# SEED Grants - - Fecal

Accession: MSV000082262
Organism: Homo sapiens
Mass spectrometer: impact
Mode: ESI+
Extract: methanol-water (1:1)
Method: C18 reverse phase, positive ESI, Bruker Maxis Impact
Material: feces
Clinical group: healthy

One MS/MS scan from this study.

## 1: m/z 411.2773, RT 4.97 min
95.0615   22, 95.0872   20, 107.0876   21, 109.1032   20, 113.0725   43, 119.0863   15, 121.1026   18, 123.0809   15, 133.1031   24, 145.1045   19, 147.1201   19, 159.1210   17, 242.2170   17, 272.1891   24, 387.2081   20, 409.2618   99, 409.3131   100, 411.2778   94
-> Small ions: 119.0863 C9H11+, 95.0615 C5H7N2+.
